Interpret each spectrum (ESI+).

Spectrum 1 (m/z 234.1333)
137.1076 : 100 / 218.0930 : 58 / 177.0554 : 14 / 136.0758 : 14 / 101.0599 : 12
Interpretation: Ion formula probably C10H20NO5+. This ion alone may not settle the call. Much of the strong signal is not assigned to this ion. tR 64 s.

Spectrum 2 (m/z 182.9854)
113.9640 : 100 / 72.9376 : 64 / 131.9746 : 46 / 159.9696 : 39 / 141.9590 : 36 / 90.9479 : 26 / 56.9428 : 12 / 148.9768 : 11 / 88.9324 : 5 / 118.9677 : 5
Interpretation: Likely inorganic or metal-containing ion. (p = 0.80). tR 65 s.

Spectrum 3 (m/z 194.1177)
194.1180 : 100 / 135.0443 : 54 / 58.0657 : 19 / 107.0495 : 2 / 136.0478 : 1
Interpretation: Losses from the precursor: C3H9N to 135.0443. Fragment formulas: 135.0443 C8H7O2+, 58.0657 C3H8N+. Tentatively (4-carboxyphenyl)methyl-trimethylazanium, C[N+](C)(C)Cc1ccc(C(=O)O)cc1 or a related isomer (C11H16NO2, [M]+). (p = 0.52). tR 66 s.
Chance of each structure for C11H16NO2 [M]+: (4-carboxyphenyl)methyl-trimethylazanium, C[N+](C)(C)Cc1ccc(C(=O)O)cc1, p=0.48; (3-carboxyphenyl)methyl-trimethylazanium, C[N+](C)(C)Cc1cccc(C(=O)O)c1, p=0.06; not listed, p=0.46

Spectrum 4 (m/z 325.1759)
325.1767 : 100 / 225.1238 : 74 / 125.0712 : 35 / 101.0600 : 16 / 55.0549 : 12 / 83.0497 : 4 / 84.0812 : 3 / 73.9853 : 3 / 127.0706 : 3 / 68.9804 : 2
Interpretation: Ion formula probably C16H25N2O5+. This scan alone may not settle the call. (p = 0.72). tR 67 s.

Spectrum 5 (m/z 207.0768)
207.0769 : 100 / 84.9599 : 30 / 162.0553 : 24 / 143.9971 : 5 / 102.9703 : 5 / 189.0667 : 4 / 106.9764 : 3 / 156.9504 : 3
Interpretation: Probably not a sample metabolite as such: calcium adduct ion, CaC4H15N4O3+. (p = 0.60). tR 67 s.

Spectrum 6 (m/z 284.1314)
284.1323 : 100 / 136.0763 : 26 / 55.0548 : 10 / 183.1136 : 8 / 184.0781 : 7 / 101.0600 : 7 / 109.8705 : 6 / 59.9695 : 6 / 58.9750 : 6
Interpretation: Small ions: 136.0763 C8H10NO+, 101.0600 C5H9O2+, 55.0548 C4H7+. No formula scored well. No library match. tR 68 s.

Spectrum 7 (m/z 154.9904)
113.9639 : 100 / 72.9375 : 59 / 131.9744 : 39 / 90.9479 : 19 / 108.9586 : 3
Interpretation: Likely inorganic or metal-containing ion. (p = 0.80). tR 69 s.

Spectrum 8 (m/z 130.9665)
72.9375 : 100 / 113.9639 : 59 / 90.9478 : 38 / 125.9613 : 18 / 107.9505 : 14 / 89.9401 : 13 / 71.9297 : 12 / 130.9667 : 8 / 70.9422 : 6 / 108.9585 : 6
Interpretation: Likely inorganic or metal-containing ion. (p = 0.80). tR 69 s.

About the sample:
Source: Rattus norvegicus
MS platform: Q Exactive
Preparation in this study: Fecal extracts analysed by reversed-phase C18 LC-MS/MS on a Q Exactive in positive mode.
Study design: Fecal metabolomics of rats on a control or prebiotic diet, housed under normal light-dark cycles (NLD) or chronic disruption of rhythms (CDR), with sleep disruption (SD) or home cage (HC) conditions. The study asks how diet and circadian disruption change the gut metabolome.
Material: feces
Treatment: prebiotic diet
Dataset: ONR Primary - Rat - fecal
MassIVE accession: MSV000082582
